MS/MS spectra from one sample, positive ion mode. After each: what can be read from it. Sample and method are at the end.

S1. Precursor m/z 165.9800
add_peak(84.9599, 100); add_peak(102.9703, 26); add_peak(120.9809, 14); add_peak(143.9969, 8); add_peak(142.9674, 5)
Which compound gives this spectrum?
Likely inorganic or metal-containing ion. RT 8.0 min.

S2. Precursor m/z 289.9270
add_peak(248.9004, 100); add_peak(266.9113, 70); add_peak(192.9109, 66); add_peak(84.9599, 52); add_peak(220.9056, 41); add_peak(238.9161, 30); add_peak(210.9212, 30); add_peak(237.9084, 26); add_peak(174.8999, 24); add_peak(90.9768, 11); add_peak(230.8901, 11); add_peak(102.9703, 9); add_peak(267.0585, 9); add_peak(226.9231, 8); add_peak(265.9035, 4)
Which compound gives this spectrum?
Likely inorganic or metal-containing ion. RT 8.0 min.

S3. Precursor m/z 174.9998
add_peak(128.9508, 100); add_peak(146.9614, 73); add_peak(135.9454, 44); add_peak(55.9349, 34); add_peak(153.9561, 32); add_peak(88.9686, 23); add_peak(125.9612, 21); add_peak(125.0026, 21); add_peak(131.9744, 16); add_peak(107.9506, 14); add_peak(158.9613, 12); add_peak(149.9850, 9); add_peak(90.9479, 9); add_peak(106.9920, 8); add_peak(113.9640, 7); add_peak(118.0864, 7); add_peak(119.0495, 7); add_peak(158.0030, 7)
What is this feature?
Likely inorganic or metal-containing ion. RT 8.1 min.

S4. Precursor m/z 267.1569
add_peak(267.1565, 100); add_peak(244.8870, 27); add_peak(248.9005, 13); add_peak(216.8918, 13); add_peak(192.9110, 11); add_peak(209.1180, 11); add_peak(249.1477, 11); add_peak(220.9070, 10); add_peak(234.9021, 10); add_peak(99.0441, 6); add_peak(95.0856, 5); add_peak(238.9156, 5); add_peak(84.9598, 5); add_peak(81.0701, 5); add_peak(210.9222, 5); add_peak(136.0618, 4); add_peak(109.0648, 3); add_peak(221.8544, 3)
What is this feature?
Ion formula probably C13H24NaO4+. This spectrum alone may not be enough to confirm it. RT 8.1 min.

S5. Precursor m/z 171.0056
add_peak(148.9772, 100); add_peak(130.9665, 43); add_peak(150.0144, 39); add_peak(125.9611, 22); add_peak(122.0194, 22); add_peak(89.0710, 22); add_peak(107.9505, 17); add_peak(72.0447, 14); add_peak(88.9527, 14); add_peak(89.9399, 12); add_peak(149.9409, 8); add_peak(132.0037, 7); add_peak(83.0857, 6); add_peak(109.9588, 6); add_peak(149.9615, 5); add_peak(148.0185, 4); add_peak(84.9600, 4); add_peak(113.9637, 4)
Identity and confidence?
Likely inorganic or metal-containing ion. RT 8.1 min.

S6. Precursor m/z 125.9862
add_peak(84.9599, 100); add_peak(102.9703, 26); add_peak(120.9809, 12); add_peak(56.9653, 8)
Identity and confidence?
Likely calcium adduct ion: CaC3H4NO2+. RT 8.1 min.

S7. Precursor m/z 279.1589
add_peak(149.0236, 100) C8H5O3+; add_peak(84.9598, 34); add_peak(237.9082, 16); add_peak(228.9117, 16); add_peak(57.0704, 15) C4H9+; add_peak(200.9179, 14); add_peak(279.1564, 6) C16H23O4+ (precursor); add_peak(256.9086, 6); add_peak(109.1010, 5) C8H13+; add_peak(256.8827, 5); add_peak(81.0699, 4) C6H9+
Which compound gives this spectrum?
Tentatively Dibutyl phthalate, CCCCOC(=O)c1ccccc1C(=O)OCCCC or a related isomer (C16H22O4, [M+H]+). Class: Benzene and substituted derivatives. RT 8.1 min.
Structure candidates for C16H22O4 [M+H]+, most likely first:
Dibutyl phthalate, CCCCOC(=O)c1ccccc1C(=O)OCCCC: 0.58
Diisobutyl phthalate, CC(C)COC(=O)c1ccccc1C(=O)OCC(C)C: 0.10
none of these: 0.32

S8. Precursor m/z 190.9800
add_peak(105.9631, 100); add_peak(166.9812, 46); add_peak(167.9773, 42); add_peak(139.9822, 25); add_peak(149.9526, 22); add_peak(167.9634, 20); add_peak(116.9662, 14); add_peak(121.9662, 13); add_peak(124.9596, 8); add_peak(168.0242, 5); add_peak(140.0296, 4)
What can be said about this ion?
Likely inorganic or metal-containing ion. RT 8.1 min.

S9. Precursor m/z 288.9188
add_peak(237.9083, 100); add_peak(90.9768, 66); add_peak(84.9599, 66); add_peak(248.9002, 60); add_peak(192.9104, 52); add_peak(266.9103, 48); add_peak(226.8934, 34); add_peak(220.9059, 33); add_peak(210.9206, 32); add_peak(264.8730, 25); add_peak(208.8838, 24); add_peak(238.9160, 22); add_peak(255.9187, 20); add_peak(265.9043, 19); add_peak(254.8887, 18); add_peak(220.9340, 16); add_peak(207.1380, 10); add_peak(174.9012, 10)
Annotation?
Likely inorganic or metal-containing ion. RT 8.1 min.

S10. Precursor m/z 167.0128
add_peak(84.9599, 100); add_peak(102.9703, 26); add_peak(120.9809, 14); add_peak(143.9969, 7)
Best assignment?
Likely inorganic or metal-containing ion. RT 8.2 min.

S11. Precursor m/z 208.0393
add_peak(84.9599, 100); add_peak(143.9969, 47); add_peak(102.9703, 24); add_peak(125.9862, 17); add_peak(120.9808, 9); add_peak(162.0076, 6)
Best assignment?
Likely calcium adduct ion: CaC7H10N3O2+. RT 8.2 min.

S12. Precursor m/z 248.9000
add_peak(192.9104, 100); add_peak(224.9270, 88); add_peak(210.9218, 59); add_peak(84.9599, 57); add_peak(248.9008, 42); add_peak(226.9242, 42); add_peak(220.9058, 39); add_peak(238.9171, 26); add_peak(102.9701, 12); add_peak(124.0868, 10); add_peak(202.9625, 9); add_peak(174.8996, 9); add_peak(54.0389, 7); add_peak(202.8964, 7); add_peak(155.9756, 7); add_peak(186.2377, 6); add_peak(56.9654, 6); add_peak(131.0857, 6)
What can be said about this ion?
Likely inorganic or metal-containing ion. RT 8.2 min.

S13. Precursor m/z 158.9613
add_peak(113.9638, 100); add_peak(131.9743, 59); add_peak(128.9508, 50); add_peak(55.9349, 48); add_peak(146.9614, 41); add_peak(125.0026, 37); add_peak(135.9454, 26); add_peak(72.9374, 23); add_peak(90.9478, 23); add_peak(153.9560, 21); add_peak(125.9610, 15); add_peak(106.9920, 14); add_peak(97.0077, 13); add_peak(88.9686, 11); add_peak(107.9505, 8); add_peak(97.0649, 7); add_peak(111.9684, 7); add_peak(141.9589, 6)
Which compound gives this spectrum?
Likely inorganic or metal-containing ion. RT 8.2 min.

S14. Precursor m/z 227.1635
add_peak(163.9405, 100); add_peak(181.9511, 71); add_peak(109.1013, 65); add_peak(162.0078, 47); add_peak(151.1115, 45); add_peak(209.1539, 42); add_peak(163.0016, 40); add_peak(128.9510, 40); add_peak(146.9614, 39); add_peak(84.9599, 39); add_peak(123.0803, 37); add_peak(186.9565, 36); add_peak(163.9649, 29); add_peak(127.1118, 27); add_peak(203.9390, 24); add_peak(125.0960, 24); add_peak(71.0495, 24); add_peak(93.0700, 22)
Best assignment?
Ion formula probably C13H23O3+. Some main peaks are unassigned, so the spectrum may be mixed. RT 8.3 min.

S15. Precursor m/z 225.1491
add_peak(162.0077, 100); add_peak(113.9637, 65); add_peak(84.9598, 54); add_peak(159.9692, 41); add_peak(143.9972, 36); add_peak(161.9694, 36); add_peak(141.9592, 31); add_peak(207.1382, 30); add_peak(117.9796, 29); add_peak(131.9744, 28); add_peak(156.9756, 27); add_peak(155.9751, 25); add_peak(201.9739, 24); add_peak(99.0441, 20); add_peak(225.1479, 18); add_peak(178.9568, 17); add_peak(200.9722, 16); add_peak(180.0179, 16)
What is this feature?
Ion formula probably C13H21O3+. This scan alone may not settle the call. Some main peaks are unassigned, so the spectrum may be mixed. RT 8.3 min.

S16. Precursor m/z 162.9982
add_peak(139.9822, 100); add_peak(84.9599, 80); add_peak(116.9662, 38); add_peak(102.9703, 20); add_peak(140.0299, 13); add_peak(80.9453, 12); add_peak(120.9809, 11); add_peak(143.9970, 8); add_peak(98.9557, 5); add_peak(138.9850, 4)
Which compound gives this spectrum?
Likely inorganic or metal-containing ion. This scan alone may not settle the call. RT 8.3 min.

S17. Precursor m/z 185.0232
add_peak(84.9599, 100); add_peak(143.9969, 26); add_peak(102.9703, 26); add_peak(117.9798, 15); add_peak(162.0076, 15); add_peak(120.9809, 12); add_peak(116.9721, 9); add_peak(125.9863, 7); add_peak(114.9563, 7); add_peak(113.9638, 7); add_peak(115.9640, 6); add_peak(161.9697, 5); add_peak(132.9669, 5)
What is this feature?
Likely inorganic or metal-containing ion. RT 8.3 min.

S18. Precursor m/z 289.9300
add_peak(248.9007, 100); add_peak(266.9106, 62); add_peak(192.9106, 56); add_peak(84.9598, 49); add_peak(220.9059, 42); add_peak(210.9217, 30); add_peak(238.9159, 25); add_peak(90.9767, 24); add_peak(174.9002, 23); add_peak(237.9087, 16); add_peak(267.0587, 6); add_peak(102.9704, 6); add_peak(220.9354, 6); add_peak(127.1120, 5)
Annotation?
Likely inorganic or metal-containing ion. RT 8.3 min.

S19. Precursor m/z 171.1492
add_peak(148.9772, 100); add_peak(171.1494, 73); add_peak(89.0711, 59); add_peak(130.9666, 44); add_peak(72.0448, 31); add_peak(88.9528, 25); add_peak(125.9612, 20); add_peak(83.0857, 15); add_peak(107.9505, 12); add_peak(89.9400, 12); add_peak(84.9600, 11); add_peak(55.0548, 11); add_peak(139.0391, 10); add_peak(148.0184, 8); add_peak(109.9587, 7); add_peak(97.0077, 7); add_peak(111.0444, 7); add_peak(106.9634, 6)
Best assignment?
Ion formula probably C9H19N2O+. Some main peaks are unassigned, so the spectrum may be mixed. RT 8.3 min.

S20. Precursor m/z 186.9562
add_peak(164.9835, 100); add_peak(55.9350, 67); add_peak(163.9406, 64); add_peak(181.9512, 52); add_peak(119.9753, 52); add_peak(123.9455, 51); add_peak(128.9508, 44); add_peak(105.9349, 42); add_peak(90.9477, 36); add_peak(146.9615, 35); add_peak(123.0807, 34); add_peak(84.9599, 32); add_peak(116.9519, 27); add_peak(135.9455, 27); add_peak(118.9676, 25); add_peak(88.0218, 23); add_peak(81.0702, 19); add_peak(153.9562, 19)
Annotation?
Likely inorganic or metal-containing ion. RT 8.3 min.

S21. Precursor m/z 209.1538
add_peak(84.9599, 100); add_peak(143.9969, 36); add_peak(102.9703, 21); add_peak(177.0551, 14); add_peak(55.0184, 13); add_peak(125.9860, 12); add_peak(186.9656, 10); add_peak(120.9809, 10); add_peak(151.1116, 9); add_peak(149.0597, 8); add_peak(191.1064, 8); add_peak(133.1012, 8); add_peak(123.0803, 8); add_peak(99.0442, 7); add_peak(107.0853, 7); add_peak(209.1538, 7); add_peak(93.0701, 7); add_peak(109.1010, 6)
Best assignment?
Composition C13H21O2+; not identified further. This scan alone may not settle the call. Some main peaks are unassigned, so the spectrum may be mixed. RT 8.3 min.

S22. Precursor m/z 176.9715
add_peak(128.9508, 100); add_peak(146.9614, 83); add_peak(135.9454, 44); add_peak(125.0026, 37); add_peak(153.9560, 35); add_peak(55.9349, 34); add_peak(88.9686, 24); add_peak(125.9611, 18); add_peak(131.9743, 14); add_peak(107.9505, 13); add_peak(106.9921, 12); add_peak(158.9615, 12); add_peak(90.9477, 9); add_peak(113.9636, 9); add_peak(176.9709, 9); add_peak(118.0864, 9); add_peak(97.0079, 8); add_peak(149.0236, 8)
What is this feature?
Likely inorganic or metal-containing ion. RT 8.4 min.

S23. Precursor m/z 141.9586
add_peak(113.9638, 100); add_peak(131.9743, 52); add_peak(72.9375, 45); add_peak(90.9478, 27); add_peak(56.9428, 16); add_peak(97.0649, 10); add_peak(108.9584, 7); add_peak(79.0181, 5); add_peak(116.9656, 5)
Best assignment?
Likely inorganic or metal-containing ion. RT 8.4 min.

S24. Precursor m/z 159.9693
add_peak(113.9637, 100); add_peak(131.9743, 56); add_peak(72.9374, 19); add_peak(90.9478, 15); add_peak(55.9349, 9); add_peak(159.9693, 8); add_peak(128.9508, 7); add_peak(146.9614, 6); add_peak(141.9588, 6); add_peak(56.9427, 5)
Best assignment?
Likely inorganic or metal-containing ion. RT 8.4 min.

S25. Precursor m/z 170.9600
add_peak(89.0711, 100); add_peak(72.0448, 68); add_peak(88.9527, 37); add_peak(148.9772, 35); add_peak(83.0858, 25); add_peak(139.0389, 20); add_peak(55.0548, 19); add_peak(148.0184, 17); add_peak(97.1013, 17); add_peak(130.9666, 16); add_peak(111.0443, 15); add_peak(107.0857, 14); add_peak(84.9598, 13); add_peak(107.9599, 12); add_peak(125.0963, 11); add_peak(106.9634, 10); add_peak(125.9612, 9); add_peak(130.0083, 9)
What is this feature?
Likely inorganic or metal-containing ion. This scan alone may not settle the call. RT 8.4 min.

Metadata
Sample origin: Homo sapiens
Instrument: Q Exactive
Sample metadata: method: C18 positive ESI, Q Exactive; extract: ethanol-water (9:1); clinical group: healthy; material: oral cavity
Data set: Amerindians UrbanizationGradient
Keywords: feces, urine, skin, urban
